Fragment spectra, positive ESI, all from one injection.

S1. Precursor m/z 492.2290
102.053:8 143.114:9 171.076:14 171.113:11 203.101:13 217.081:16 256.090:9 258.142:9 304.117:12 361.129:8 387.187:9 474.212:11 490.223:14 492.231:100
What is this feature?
Likely formula C19H33N5O10 ([M+H]+, ion C19H34N5O10+). A better scan would help confirm this. Estimated probability 0.92. Eluted at 1.6 min.
Annotated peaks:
492.231 = C19H34N5O10+ (precursor)
387.187 = C16H27N4O7+
304.117 = C16H18NO5+
256.090 = C5H14N5O7+
217.081 = C6H11N5O4+•
171.113 = C8H15N2O2+
171.076 = C7H11N2O3+

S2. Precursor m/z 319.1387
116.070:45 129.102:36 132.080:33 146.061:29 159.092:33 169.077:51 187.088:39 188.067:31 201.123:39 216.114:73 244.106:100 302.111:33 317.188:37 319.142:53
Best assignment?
Tentative composition C15H19N4O4+. A better scan would help confirm this. Eluted at 2.1 min.

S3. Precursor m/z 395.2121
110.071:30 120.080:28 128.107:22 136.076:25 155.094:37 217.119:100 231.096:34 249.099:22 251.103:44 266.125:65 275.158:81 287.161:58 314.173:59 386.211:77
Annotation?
Low-mass fragments fit 136.076 C8H10NO+, 128.107 C7H14NO+, 110.071 C5H8N3+. Formula: undetermined. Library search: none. Eluted at 2.2 min.

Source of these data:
Organism or sample type: Mus musculus
Mass spectrometer: maXis
Method: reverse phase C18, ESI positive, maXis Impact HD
Material: feces
Health: SI, NASH, obese
Antibiotics: none
Strain: C57Bl/6
Treatment: high-fat diet
Extract: ethanol-water (9:1)
Time: 11 months
Dataset: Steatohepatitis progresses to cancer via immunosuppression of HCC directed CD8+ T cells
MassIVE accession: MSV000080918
